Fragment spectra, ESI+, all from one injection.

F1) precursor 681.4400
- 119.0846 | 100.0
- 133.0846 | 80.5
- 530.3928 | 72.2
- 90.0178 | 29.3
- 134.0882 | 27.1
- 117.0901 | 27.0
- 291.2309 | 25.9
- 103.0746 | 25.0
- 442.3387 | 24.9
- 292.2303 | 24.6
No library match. No confident formula. Small ions: 133.0846 C6H13O3+, 119.0846 C9H11+, 117.0901 C6H13O2+, 103.0746 C5H11O2+. Retention 1020 s.

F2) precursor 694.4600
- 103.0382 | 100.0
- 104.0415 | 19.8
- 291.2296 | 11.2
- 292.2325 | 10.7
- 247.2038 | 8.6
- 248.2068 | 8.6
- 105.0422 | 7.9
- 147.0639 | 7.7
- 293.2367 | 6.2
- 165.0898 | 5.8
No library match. No confident formula. Small ions: 147.0639 C6H11O4+, 103.0382 C4H7O3+. Retention 954 s.

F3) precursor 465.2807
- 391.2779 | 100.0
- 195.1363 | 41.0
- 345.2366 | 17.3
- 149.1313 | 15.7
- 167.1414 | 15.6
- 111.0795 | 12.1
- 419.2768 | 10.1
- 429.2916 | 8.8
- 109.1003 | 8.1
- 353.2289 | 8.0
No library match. No confident formula. Neutral losses: CH2O2 to 419.2768. Small ions: 167.1414 C11H19O+, 149.1313 C11H17+, 111.0795 C7H11O+, 109.1003 C8H13+. Retention 1028 s.

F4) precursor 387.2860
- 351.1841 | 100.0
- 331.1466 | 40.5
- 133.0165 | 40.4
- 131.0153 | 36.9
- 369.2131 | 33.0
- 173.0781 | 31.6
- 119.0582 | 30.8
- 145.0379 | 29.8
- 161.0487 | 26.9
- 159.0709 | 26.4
Composition C25H39O3+; not identified further. This scan alone may not settle the call. Some main peaks are unassigned, so the spectrum may be mixed. Retention 975 s.

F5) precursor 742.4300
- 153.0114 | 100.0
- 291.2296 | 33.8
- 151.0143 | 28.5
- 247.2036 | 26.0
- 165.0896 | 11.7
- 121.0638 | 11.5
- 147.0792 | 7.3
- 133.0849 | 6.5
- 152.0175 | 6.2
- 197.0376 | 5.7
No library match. No confident formula. Small ions: 133.0849 C6H13O3+, 121.0638 C8H9O+. Retention 990 s.

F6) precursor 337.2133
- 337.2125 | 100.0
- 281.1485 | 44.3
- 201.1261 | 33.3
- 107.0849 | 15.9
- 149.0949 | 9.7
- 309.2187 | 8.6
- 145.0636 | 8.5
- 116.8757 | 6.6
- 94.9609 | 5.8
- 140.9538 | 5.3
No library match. No confident formula. Neutral losses: CO to 309.2187. Small ions: 149.0949 C10H13O+, 107.0849 C8H11+. Retention 1070 s.

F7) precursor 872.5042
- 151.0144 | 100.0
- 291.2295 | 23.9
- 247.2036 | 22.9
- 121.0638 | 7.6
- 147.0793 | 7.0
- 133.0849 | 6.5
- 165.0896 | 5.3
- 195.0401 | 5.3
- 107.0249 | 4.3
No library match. No confident formula. Small ions: 133.0849 C6H13O3+, 121.0638 C8H9O+. Retention 945 s.

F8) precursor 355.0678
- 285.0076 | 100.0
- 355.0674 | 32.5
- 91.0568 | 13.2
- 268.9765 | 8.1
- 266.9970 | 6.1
Likely siloxane background ion. Retention 960 s.

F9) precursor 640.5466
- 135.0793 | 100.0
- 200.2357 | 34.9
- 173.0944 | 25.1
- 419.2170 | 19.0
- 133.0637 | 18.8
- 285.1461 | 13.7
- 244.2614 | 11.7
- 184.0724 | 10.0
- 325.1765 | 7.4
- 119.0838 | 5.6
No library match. Formula candidates: C38H74NO6+, score 0.81. Under C38H74NO6+: fragment formulas: 244.2614 C15H34NO+, 200.2357 C13H30N+, 173.0944 C12H13O+, 135.0793 C9H11O+, 133.0637 C9H9O+, 119.0838 C9H11+. Retention 994 s.

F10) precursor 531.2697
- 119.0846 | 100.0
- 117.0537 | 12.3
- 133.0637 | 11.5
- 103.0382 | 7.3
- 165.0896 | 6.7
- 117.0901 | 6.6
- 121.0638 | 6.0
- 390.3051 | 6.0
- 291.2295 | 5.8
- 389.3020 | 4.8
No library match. Formula candidates: C33H39O6+, score 0.72; C25H43N2O8S+, score 0.13. Under C33H39O6+: fragment formulas: 291.2295 C19H31O2+, 165.0896 C10H13O2+, 133.0637 C9H9O+, 121.0638 C8H9O+, 119.0846 C9H11+, 117.0901 C6H13O2+, 117.0537 C5H9O3+, 103.0382 C4H7O3+. Retention 1086 s.

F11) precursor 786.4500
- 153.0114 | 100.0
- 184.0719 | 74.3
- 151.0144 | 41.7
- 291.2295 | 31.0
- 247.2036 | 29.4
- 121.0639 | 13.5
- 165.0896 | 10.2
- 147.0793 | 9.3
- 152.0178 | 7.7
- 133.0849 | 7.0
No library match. No confident formula. Small ions: 133.0849 C6H13O3+, 121.0639 C8H9O+. Retention 974 s.

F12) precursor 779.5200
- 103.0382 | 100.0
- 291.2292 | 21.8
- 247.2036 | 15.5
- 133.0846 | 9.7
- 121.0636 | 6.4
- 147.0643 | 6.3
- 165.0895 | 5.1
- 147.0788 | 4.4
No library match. No confident formula. Small ions: 147.0643 C6H11O4+, 133.0846 C6H13O3+, 121.0636 C8H9O+, 103.0382 C4H7O3+. Retention 921 s.

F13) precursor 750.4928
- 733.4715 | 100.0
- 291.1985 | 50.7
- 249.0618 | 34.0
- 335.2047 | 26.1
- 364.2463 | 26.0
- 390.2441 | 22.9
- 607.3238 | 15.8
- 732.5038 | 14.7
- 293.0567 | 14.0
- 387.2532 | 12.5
Composition C38H72NO13+; not identified further. This scan alone may not settle the call. Retention 978 s.

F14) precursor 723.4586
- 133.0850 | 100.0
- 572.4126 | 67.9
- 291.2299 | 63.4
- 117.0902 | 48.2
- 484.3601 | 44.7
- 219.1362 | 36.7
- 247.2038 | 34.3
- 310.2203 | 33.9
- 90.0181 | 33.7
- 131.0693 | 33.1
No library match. Formula candidates: C35H67N2O13+, score 0.18. Small ions: 133.0850 C6H13O3+, 131.0693 C6H11O3+, 117.0902 C6H13O2+. Retention 989 s.

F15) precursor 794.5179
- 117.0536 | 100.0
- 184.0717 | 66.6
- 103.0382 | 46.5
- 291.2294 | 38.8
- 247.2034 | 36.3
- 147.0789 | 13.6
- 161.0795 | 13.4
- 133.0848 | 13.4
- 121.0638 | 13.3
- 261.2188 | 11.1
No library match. No confident formula. Small ions: 161.0795 C7H13O4+, 147.0789 C10H11O+, 133.0848 C6H13O3+, 121.0638 C8H9O+, 117.0536 C5H9O3+, 103.0382 C4H7O3+. Retention 966 s.

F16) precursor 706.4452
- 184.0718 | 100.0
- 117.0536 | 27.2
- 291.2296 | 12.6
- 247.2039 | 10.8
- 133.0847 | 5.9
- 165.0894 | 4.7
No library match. Formula candidates: C39H64NO10+, score 0.19. Small ions: 133.0847 C6H13O3+, 117.0536 C5H9O3+. Retention 976 s.

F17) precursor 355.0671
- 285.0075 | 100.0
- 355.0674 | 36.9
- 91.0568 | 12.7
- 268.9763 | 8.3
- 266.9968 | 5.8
Likely siloxane background ion. Retention 900 s.

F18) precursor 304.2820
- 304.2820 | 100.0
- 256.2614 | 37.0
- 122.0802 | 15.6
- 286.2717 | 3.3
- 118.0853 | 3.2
[M+H]+ of C17H37NO3; a weak lead is N,N-bis(2-hydroxyethyl)tridecan-1-amine oxide, CCCCCCCCCCCCC[N+]([O-])(CCO)CCO or something close to it. Class: Organonitrogen compounds. Retention 950 s.
Peak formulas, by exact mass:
  304.2820: C17H38NO3+ (precursor)
  286.2717: C17H36NO2+ (loss of H2O)
  256.2614: C16H34NO+ (loss of CH4O2)
  122.0802: C4H12NO3+
  118.0853: C5H12NO2+
Ranked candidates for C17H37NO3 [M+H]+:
  39% N,N-bis(2-hydroxyethyl)tridecan-1-amine oxide, CCCCCCCCCCCCC[N+]([O-])(CCO)CCO
  61% none of these

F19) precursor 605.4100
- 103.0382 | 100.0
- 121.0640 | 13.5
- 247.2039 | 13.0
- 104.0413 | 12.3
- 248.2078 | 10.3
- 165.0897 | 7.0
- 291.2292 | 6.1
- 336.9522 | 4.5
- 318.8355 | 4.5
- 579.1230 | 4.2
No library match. Formula candidates: C34H57N2O7+, score 0.15. Small ions: 121.0640 C8H9O+, 103.0382 C4H7O3+. Retention 980 s.

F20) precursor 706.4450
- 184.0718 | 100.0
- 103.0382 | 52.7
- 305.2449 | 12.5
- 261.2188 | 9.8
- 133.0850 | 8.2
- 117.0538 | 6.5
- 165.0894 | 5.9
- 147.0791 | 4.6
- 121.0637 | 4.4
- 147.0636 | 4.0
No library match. No confident formula. Small ions: 133.0850 C6H13O3+, 117.0538 C5H9O3+, 103.0382 C4H7O3+. Retention 1039 s.

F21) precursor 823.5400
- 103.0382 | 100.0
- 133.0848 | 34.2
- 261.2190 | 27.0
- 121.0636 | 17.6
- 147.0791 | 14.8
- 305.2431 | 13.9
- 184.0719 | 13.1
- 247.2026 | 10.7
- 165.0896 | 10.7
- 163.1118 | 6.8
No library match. No confident formula. Small ions: 133.0848 C6H13O3+, 121.0636 C8H9O+, 103.0382 C4H7O3+. Retention 904 s.

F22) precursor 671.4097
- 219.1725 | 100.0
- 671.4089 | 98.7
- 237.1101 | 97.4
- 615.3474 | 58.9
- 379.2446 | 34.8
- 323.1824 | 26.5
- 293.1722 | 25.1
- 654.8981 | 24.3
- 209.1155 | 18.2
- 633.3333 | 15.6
Tentative composition C39H59O9+. Retention 1031 s.
Peak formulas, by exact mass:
  671.4089: C39H59O9+ (precursor)
  615.3474: C35H51O9+ (loss of C4H8)
  379.2446: C22H35O5+
  323.1824: C18H27O5+
  293.1722: C17H25O4+
  237.1101: C13H17O4+
  219.1725: C15H23O+
  209.1155: C12H17O3+
Ranked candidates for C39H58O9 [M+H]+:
  13% CC(C)(C)c1cc(CCC(=O)OCC(CO)(CO)COC(=O)C(=O)Cc2cc(C(C)(C)C)c(O)c(C(C)(C)C)c2)cc(C(C)(C)C)c1O (in silico)
  87% none of these

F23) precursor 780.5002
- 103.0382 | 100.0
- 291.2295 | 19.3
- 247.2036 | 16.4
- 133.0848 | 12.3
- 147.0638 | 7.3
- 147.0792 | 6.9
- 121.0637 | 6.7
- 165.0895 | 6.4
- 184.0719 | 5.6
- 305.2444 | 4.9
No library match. No confident formula. Small ions: 133.0848 C6H13O3+, 121.0637 C8H9O+, 103.0382 C4H7O3+. Retention 904 s.

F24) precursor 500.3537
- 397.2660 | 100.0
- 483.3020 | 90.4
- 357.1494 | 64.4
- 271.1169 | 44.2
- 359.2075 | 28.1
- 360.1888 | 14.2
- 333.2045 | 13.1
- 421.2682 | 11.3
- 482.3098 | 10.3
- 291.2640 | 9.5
Composition C27H50NO7+; not identified further. This scan alone may not settle the call. Some main peaks are unassigned, so the spectrum may be mixed. Retention 1034 s.

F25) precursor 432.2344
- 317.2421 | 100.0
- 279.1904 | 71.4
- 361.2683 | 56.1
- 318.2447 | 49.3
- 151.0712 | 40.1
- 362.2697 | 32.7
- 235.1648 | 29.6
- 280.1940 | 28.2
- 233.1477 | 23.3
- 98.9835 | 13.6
Tentative composition C24H34NO6+. This scan alone may not settle the call. Some main peaks are unassigned, so the spectrum may be mixed. Retention 950 s.

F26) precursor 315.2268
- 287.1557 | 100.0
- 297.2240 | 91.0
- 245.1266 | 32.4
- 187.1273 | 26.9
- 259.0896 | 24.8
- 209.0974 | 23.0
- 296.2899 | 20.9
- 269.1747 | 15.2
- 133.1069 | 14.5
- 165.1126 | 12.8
Tentative composition C19H32NaO2+. This scan alone may not settle the call. Retention 1047 s.

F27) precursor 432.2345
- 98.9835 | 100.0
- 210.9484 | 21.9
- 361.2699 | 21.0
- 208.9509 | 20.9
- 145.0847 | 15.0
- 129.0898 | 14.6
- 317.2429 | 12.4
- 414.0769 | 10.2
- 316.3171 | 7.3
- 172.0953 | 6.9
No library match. No confident formula. Small ions: 172.0953 C8H14NO3+, 145.0847 C7H13O3+, 129.0898 C7H13O2+. Retention 1077 s.

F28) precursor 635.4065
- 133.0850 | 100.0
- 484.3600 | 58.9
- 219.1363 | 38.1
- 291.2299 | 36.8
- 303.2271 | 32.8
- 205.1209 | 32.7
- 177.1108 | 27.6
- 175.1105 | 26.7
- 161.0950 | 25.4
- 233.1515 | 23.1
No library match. Formula candidates: C31H59N2O11+, score 0.28. Small ions: 133.0850 C6H13O3+. Retention 1027 s.

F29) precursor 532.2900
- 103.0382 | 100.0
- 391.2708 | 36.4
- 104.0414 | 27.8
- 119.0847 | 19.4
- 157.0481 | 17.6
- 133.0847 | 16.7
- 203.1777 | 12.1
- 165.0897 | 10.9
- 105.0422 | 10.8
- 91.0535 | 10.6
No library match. No confident formula. Small ions: 133.0847 C6H13O3+, 119.0847 C9H11+, 103.0382 C4H7O3+, 91.0535 C7H7+. Retention 975 s.

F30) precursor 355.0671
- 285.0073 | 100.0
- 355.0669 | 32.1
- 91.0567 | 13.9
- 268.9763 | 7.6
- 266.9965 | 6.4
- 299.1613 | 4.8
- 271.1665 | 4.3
Likely siloxane background ion. Retention 1088 s.

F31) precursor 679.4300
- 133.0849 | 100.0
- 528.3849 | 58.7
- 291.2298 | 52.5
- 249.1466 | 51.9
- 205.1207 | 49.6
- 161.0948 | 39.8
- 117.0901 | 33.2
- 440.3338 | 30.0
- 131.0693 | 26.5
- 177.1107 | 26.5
Tentative composition C33H63N2O12+. Retention 1001 s.
Peak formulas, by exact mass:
  528.3849: C29H54NO7+
  440.3338: C25H46NO5+
  291.2298: C19H31O2+
  249.1466: C15H21O3+
  205.1207: C13H17O2+
  177.1107: C8H17O4+
  161.0948: C11H13O+
  133.0849: C6H13O3+
  131.0693: C6H11O3+
  117.0901: C6H13O2+

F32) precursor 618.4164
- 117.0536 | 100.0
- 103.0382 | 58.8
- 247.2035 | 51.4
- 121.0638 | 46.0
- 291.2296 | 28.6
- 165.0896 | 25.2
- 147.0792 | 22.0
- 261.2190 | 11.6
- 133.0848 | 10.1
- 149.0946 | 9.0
[M+NH4]+ of C32H56O10; a weak lead is CCCCCCCCCc1ccc(OCCOCCOCCOCCOCCOCCOCCOCC(=O)OC)cc1 or something close to it. Retention 1038 s.
Peak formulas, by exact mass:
  291.2296: C19H31O2+
  261.2190: C18H29O+
  247.2035: C17H27O+
  165.0896: C10H13O2+
  149.0946: C10H13O+
  147.0792: C10H11O+
  133.0848: C6H13O3+
  121.0638: C8H9O+
  117.0536: C5H9O3+
  103.0382: C4H7O3+
Ranked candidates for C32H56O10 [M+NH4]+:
  35% CCCCCCCCCc1ccc(OCCOCCOCCOCCOCCOCCOCCOCC(=O)OC)cc1
  7% CCCCCCCCCc1ccc(OCCOCCOCCOCCOCCOCCOCCOCCC(=O)O)cc1
  58% none of these

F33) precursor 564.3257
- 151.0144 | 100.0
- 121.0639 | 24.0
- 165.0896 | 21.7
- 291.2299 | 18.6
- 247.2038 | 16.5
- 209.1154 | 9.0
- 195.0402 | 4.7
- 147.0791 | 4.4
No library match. Formula candidates: C27H51NO9P+, score 0.61. Top candidate: [M+H]+ of C27H50NO9P. Under C27H51NO9P+: fragments: 291.2299 C19H31O2+, 247.2038 C17H27O+, 209.1154 C12H17O3+, 195.0402 C6H12O5P+, 165.0896 C10H13O2+, 151.0144 C4H8O4P+, 147.0791 C10H11O+, 121.0639 C8H9O+. Retention 1072 s.

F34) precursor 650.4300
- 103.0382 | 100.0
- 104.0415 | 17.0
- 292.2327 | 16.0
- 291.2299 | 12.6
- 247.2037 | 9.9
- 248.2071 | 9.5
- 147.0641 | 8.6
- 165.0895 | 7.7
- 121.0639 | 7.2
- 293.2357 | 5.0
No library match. No confident formula. Small ions: 147.0641 C6H11O4+, 121.0639 C8H9O+, 103.0382 C4H7O3+. Retention 972 s.

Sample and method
Species: Homo sapiens
Acquired on: LTQ Orbitrap Velos
Study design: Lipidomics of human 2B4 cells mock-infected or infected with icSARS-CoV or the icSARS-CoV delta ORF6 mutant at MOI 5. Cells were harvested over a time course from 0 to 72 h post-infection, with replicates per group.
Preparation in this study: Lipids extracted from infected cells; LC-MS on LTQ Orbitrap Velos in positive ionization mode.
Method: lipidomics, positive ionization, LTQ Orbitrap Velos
Strain: 2B4
Treatment: icSARS-CoV delta ORF6 mutant infection
Dose: MOI 5
Material: cells
Time: 36 h post-infection
Study: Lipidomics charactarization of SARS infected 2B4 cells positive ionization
Tags: proteomics
Accession: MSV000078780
